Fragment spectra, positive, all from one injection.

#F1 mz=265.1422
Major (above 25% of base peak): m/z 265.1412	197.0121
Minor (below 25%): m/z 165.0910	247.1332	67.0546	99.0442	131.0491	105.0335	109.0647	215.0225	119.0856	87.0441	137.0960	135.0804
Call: Losses from the precursor: C6H10O4 to 119.0856. Fragments with one fitting formula: 119.0856 C9H11+, 87.0441 C4H7O2+, 67.0546 C5H7+. Retention time: 154 s.

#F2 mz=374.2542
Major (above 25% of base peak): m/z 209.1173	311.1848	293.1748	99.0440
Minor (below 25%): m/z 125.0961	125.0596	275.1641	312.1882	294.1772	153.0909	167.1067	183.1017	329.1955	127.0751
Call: Likely formula C19H32O6 ([M+NH4]+, ion C19H36NO6+). Retention time: 143 s.
Peak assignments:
  329.1955 C17H29O6+ loss of C2H7N
  311.1848 C17H27O5+ loss of C2H9NO
  293.1748 C17H25O4+ loss of C2H11NO2
  275.1641 C17H23O3+ loss of C2H13NO3
  183.1017 C10H15O3+ loss of C9H21NO3
  167.1067 C10H15O2+
  153.0909 C9H13O2+
  127.0751 C7H11O2+
  125.0961 C8H13O+
  125.0596 C7H9O2+
  99.0440 C5H7O2+

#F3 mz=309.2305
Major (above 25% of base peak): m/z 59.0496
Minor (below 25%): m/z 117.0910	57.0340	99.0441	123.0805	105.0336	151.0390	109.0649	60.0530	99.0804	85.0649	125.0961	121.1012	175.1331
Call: Fragments with one fitting formula: 59.0496 C3H7O+, 57.0340 C3H5O+. Retention time: 145 s.

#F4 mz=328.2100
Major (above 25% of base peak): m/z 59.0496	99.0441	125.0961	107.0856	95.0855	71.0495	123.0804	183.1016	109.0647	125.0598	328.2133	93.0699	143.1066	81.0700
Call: Tentative composition C17H30NO5+. This ion alone may not settle the call. Retention time: 151 s.
Peak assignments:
  328.2133 C17H30NO5+ precursor
  183.1016 C10H15O3+ loss of C7H15NO2
  143.1066 C8H15O2+ loss of C9H15NO3
  125.0961 C8H13O+
  125.0598 C7H9O2+
  123.0804 C8H11O+
  109.0647 C7H9O+
  107.0856 C8H11+
  99.0441 C5H7O2+
  95.0855 C7H11+
  93.0699 C7H9+
  81.0700 C6H9+
  71.0495 C4H7O+
  59.0496 C3H7O+

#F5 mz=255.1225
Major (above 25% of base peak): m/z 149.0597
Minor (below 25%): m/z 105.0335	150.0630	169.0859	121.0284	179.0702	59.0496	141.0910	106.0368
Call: Likely 2-[2-(2-hydroxyethoxy)ethoxy]ethyl benzoate, O=C(OCCOCCOCCO)c1ccccc1 (C13H18O5, [M+H]+). Class: Benzene and substituted derivatives. Retention time: 153 s.
Ranked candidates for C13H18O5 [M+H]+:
  2-[2-(2-hydroxyethoxy)ethoxy]ethyl benzoate, O=C(OCCOCCOCCO)c1ccccc1 0.79
  other 0.21
Peak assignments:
  169.0859 C9H13O3+ loss of C4H6O2
  149.0597 C9H9O2+ (piece *CCOC(=O)c1ccccc1)
  105.0335 C7H5O+ benzoyl

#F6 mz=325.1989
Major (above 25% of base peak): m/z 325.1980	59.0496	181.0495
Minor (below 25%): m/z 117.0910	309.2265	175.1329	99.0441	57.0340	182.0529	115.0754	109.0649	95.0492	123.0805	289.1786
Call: Candidate ion formulas, none certain: C18H29O5+ (87% of fragment height). If C18H29O5+: fragment formulas: 181.0495 C9H9O4+, 175.1329 C9H19O3+, 117.0910 C6H13O2+, 115.0754 C6H11O2+, 99.0441 C5H7O2+, 59.0496 C3H7O+, 57.0340 C3H5O+. Retention time: 143 s.

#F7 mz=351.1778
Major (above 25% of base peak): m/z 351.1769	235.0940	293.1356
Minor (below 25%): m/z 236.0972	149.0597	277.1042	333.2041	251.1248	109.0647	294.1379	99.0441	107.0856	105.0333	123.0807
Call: Likely formula C17H28O6 ([M+Na]+, ion C17H28NaO6+). Retention time: 152 s.
Peak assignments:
  351.1769 C17H28NaO6+ precursor
  293.1356 C14H22NaO5+ loss of C3H6O
  277.1042 C13H18NaO5+ loss of C4H10O
  251.1248 C12H20NaO4+ loss of C5H8O2
  235.0940 C11H16NaO4+ loss of C6H12O2
  149.0597 C9H9O2+
  109.0647 C7H9O+
  99.0441 C5H7O2+

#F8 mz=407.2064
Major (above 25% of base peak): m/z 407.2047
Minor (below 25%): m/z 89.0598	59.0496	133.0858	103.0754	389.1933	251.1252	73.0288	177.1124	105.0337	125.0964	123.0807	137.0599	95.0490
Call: Likely formula C20H32O7 ([M+Na]+, ion C20H32NaO7+). Retention time: 145 s.
Peak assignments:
  407.2047 C20H32NaO7+ precursor
  389.1933 C20H30NaO6+ loss of H2O
  251.1252 C12H20NaO4+ loss of C8H12O3
  177.1124 C8H17O4+
  137.0599 C8H9O2+
  133.0858 C6H13O3+
  125.0964 C8H13O+
  123.0807 C8H11O+
  105.0337 C7H5O+
  103.0754 C5H11O2+
  95.0490 C6H7O+
  89.0598 C4H9O2+
  73.0288 C3H5O2+
  59.0496 C3H7O+

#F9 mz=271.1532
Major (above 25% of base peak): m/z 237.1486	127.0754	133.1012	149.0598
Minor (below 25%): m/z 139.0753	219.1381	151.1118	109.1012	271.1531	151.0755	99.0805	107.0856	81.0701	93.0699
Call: Tentative composition C14H23O5+. A better scan would help confirm this. Retention time: 156 s.
Peak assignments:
  271.1531 C14H23O5+ precursor
  151.1118 C10H15O+ loss of C4H8O4
  151.0755 C9H11O2+ loss of C5H12O3
  149.0598 C9H9O2+ loss of C5H14O3
  139.0753 C8H11O2+ loss of C6H12O3
  133.1012 C10H13+ loss of C4H10O5
  127.0754 C7H11O2+ loss of C7H12O3
  109.1012 C8H13+ loss of C6H10O5
  107.0856 C8H11+ loss of C6H12O5
  99.0805 C6H11O+ loss of C8H12O4
  93.0699 C7H9+ loss of C7H14O5
  81.0701 C6H9+ loss of C8H14O5

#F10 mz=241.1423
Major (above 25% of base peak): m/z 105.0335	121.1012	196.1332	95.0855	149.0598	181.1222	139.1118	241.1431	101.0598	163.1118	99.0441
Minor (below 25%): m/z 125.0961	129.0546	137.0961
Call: Tentative composition C13H21O4+. Retention time: 148 s.
Ranked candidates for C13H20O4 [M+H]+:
  bis(prop-2-enyl) heptanedioate, C=CCOC(=O)CCCCCC(=O)OCC=C 0.04
  C#CCOC(=O)CCCCCCCCC(=O)O (in silico) 0.03
  9-acetyloxynona-2,7-dienyl acetate, CC(=O)OCC=CCCCC=CCOC(C)=O 0.03
  other 0.90
Peak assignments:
  241.1431 C13H21O4+ precursor
  181.1222 C11H17O2+ loss of C2H4O2
  163.1118 C11H15O+ loss of C2H6O3
  139.1118 C9H15O+ loss of C4H6O3
  137.0961 C9H13O+ loss of C4H8O3
  129.0546 C6H9O3+ loss of C7H12O
  125.0961 C8H13O+ loss of C5H8O3
  121.1012 C9H13+ loss of C4H8O4
  105.0335 C7H5O+ loss of C6H16O3
  101.0598 C5H9O2+ loss of C8H12O2
  99.0441 C5H7O2+ loss of C8H14O2
  95.0855 C7H11+ loss of C6H10O4

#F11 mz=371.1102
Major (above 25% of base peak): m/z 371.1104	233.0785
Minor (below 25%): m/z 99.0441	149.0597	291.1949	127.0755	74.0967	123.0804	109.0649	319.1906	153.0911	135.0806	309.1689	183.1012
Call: Likely formula C18H20O7 ([M+Na]+, ion C18H20NaO7+). Retention time: 156 s.
Peak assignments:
  371.1104 C18H20NaO7+ precursor
  233.0785 C11H14NaO4+ loss of C7H6O3
  183.1012 C10H15O3+ loss of C8H5NaO4
  153.0911 C9H13O2+
  149.0597 C9H9O2+
  135.0806 C9H11O+
  127.0755 C7H11O2+
  123.0804 C8H11O+
  109.0649 C7H9O+
  99.0441 C5H7O2+

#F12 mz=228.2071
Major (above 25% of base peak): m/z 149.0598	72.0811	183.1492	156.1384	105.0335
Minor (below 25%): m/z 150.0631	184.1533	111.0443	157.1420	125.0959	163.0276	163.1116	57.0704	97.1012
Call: Tentative composition C12H26N3O+. A better scan would help confirm this. Retention time: 149 s.
Peak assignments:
  183.1492 C10H19N2O+ loss of C2H7N
  156.1384 C9H18NO+ loss of C3H8N2
  125.0959 C8H13O+ loss of C4H13N3
  105.0335 C7H5O+ loss of C5H21N3
  72.0811 C4H10N+ loss of C8H16N2O

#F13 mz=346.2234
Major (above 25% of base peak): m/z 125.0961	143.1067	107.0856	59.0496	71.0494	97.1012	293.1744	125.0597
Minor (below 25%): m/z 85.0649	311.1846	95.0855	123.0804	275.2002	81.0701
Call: Likely formula C17H28O6 ([M+NH4]+, ion C17H32NO6+). Retention time: 150 s.
Peak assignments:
  311.1846 C17H27O5+ loss of H2O + NH3
  293.1744 C17H25O4+ loss of 2 H2O + NH3
  143.1067 C8H15O2+
  125.0961 C8H13O+
  125.0597 C7H9O2+
  123.0804 C8H11O+
  107.0856 C8H11+
  97.1012 C7H13+
  95.0855 C7H11+
  85.0649 C5H9O+
  81.0701 C6H9+
  71.0494 C4H7O+
  59.0496 C3H7O+

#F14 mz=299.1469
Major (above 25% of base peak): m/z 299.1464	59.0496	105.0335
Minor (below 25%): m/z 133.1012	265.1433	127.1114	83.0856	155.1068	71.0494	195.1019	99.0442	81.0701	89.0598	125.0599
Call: Fragments with one fitting formula: 133.1012 C10H13+, 89.0598 C4H9O2+, 83.0856 C6H11+, 81.0701 C6H9+, 59.0496 C3H7O+. Often a marker: 89.0598 (polyethylene glycol unit); isomers are possible. Retention time: 147 s.

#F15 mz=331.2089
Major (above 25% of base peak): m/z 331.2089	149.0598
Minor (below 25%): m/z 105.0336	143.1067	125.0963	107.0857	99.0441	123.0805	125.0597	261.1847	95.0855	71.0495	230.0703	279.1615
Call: Tentative composition C15H32NaO6+. This ion alone may not settle the call. Retention time: 145 s.

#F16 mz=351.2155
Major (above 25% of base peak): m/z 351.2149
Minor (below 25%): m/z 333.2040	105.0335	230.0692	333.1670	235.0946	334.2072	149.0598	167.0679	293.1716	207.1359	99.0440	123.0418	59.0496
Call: Likely formula C18H32O5 ([M+Na]+, ion C18H32NaO5+). Retention time: 146 s.
Peak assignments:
  351.2149 C18H32NaO5+ precursor
  333.2040 C18H30NaO4+ loss of H2O
  293.1716 C15H26NaO4+ loss of C3H6O
  235.0946 C11H16NaO4+ loss of C7H16O
  207.1359 C11H20NaO2+ loss of C7H12O3
  167.0679 C7H12NaO3+ loss of C11H20O2
  149.0598 C9H9O2+
  123.0418 C5H8NaO2+
  105.0335 C7H5O+
  99.0440 C5H7O2+
  59.0496 C3H7O+

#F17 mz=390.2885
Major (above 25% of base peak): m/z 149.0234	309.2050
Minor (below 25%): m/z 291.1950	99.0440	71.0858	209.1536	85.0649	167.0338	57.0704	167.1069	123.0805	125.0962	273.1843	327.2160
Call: Fragments with one fitting formula: 71.0858 C5H11+, 57.0704 C4H9+. Retention time: 144 s.

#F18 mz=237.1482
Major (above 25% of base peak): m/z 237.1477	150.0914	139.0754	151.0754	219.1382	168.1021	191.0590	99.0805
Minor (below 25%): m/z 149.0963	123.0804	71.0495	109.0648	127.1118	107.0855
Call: Likely formula C14H20O3 ([M+H]+, ion C14H21O3+). Retention time: 156 s.
Peak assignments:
  237.1477 C14H21O3+ precursor
  219.1382 C14H19O2+ loss of H2O
  151.0754 C9H11O2+ loss of C5H10O
  149.0963 C10H13O+ loss of C4H8O2
  139.0754 C8H11O2+ loss of C6H10O
  127.1118 C8H15O+ loss of C6H6O2
  123.0804 C8H11O+ loss of C6H10O2
  109.0648 C7H9O+ loss of C7H12O2
  107.0855 C8H11+ loss of C6H10O3
  99.0805 C6H11O+ loss of C8H10O2
  71.0495 C4H7O+ loss of C10H14O2

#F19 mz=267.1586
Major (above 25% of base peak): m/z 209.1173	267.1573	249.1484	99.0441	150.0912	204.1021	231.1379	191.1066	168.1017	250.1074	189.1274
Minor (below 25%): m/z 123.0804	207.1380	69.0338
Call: Likely formula C15H22O4 ([M+H]+, ion C15H23O4+). Retention time: 142 s.
Peak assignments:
  267.1573 C15H23O4+ precursor
  249.1484 C15H21O3+ loss of H2O
  231.1379 C15H19O2+ loss of 2 H2O
  209.1173 C12H17O3+ loss of C3H6O
  207.1380 C13H19O2+ loss of C2H4O2
  191.1066 C12H15O2+ loss of C3H8O2
  189.1274 C13H17O+ loss of C2H6O3
  123.0804 C8H11O+ loss of C7H12O3
  99.0441 C5H7O2+ loss of C10H16O2
  69.0338 C4H5O+ loss of C11H18O3

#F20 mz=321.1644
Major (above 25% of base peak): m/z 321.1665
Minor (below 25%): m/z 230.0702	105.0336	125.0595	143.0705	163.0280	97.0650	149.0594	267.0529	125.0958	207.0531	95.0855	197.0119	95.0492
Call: Tentative composition C13H25N2O7+. This spectrum alone may not be enough to confirm it. Retention time: 146 s.
Peak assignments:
  321.1665 C13H25N2O7+ precursor
  207.0531 C10H9NO4+•
  149.0594 C9H9O2+ loss of C4H16N2O5
  143.0705 C7H11O3+ loss of C6H14N2O4
  125.0958 C8H13O+ loss of C5H12N2O6
  125.0595 C7H9O2+ loss of C6H16N2O5
  105.0336 C7H5O+
  97.0650 C6H9O+
  95.0855 C7H11+
  95.0492 C6H7O+

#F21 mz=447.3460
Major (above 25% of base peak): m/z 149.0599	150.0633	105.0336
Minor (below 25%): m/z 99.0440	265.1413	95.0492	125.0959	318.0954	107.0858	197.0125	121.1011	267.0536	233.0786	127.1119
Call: Tentative composition C28H47O4+. This spectrum alone may not be enough to confirm it. Retention time: 148 s.
Ranked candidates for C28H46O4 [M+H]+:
  13'-Carboxy-gamma-tocopherol, Cc1c(O)cc2c(c1C)OC(C)(CCCC(C)CCCC(C)CCCC(C)C(=O)O)CC2 0.35
  CC1=C(C)C(=O)C(CCC(C)CCCC(C)CCCC(C)CCCC(C)C(=O)O)=CC1=O 0.04
  other 0.61
Peak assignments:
  149.0599 C9H9O2+
  127.1119 C8H15O+
  125.0959 C8H13O+
  121.1011 C9H13+
  107.0858 C8H11+
  105.0336 C7H5O+
  99.0440 C5H7O2+
  95.0492 C6H7O+

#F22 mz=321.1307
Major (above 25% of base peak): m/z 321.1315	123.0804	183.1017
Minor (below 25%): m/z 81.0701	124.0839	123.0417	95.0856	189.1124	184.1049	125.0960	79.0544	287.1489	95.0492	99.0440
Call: Likely formula C15H22O6 ([M+Na]+, ion C15H22NaO6+). Retention time: 157 s.
Peak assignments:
  321.1315 C15H22NaO6+ precursor
  189.1124 C9H17O4+ loss of C6H5NaO2
  183.1017 C10H15O3+ loss of C5H7NaO3
  125.0960 C8H13O+ loss of C7H9NaO5
  123.0804 C8H11O+ loss of C7H11NaO5
  123.0417 C5H8NaO2+ loss of C10H14O4
  95.0856 C7H11+
  81.0701 C6H9+

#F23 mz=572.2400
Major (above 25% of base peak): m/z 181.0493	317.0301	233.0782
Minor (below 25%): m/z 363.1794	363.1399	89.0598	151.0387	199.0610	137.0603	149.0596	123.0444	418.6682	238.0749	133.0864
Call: Fragments with one fitting formula: 133.0864 C6H13O3+, 89.0598 C4H9O2+. Retention time: 145 s.

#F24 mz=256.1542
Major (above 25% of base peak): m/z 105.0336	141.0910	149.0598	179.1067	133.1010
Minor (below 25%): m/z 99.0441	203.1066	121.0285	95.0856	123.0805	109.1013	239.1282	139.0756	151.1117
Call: Likely formula C13H18O4 ([M+NH4]+, ion C13H22NO4+). Retention time: 146 s.
Peak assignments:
  239.1282 C13H19O4+ loss of NH3
  203.1066 C13H15O2+ loss of 2 H2O + NH3
  179.1067 C11H15O2+ loss of C2H7NO2
  151.1117 C10H15O+ loss of C3H7NO3
  141.0910 C8H13O2+ loss of C5H9NO2
  139.0756 C8H11O2+ loss of C5H11NO2
  133.1010 C10H13+ loss of C3H9NO4
  123.0805 C8H11O+ loss of C5H11NO3
  121.0285 C7H5O2+ loss of C6H17NO2
  109.1013 C8H13+ loss of C5H9NO4
  105.0336 C7H5O+ loss of C6H17NO3
  99.0441 C5H7O2+ loss of C8H15NO2
  95.0856 C7H11+ loss of C6H11NO4

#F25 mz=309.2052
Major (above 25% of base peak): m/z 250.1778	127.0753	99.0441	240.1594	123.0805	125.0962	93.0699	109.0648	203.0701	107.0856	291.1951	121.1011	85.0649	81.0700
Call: Likely formula C18H28O4 ([M+H]+, ion C18H29O4+). Retention time: 150 s.
Peak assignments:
  291.1951 C18H27O3+ loss of H2O
  127.0753 C7H11O2+ loss of C11H18O2
  125.0962 C8H13O+ loss of C10H16O3
  123.0805 C8H11O+ loss of C10H18O3
  121.1011 C9H13+ loss of C9H16O4
  109.0648 C7H9O+
  107.0856 C8H11+
  99.0441 C5H7O2+
  93.0699 C7H9+
  85.0649 C5H9O+
  81.0700 C6H9+

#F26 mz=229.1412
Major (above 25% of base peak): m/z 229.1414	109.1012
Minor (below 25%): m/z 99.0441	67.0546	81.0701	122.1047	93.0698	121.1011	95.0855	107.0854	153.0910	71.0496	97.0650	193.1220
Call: Likely Triethylene glycol monobutyl ether, CCCCOCCOCCOCCO (C10H22O4, [M+Na]+). This ion alone may not settle the call. Retention time: 142 s.
Peak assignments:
  229.1414 C10H22NaO4+ precursor
  121.1011 C9H13+ loss of CH9NaO4
  109.1012 C8H13+ loss of C2H9NaO4
  107.0854 C8H11+ loss of C2H11NaO4
  99.0441 C5H7O2+ loss of C5H15NaO2
  97.0650 C6H9O+ loss of C4H13NaO3
  95.0855 C7H11+ loss of C3H11NaO4
  93.0698 C7H9+ loss of C3H13NaO4
  81.0701 C6H9+ loss of C4H13NaO4
  71.0496 C4H7O+ loss of C6H15NaO3
  67.0546 C5H7+ loss of C5H15NaO4

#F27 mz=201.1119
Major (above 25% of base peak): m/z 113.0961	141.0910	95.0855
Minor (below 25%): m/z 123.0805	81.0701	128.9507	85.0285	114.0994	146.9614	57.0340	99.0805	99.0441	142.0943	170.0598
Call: Likely formula C10H16O4 ([M+H]+, ion C10H17O4+). Retention time: 153 s.
Peak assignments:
  141.0910 C8H13O2+ loss of C2H4O2
  123.0805 C8H11O+ loss of C2H6O3
  113.0961 C7H13O+ loss of C3H4O3
  99.0805 C6H11O+ loss of C4H6O3
  99.0441 C5H7O2+ loss of C5H10O2
  95.0855 C7H11+ loss of C3H6O4
  85.0285 C4H5O2+ loss of C6H12O2
  81.0701 C6H9+ loss of C4H8O4
  57.0340 C3H5O+ loss of C7H12O3

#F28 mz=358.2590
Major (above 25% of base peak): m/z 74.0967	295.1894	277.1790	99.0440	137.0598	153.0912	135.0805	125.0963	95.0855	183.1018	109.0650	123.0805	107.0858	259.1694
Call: Tentative composition C19H36NO5+. Retention time: 143 s.
Peak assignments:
  295.1894 C17H27O4+ loss of C2H9NO
  277.1790 C17H25O3+ loss of C2H11NO2
  259.1694 C17H23O2+ loss of C2H13NO3
  183.1018 C10H15O3+ loss of C9H21NO2
  153.0912 C9H13O2+
  137.0598 C8H9O2+
  135.0805 C9H11O+
  125.0963 C8H13O+
  123.0805 C8H11O+
  109.0650 C7H9O+
  107.0858 C8H11+
  99.0440 C5H7O2+
  95.0855 C7H11+

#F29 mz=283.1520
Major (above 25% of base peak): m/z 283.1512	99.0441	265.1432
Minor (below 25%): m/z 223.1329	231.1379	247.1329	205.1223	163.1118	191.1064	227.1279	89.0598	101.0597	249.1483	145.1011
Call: Fragments with one fitting formula: 145.1011 C11H13+, 89.0598 C4H9O2+. Often a marker: 89.0598 (polyethylene glycol unit); isomers are possible. Retention time: 149 s.

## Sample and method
Organism or sample type: Homo sapiens
MS platform: Q Exactive
Material: oral cavity swab
Method: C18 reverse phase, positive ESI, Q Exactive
Time: day 5
Extract: ethanol-water (9:1)
Keywords: SEED, untargeted metabolomics, fecal
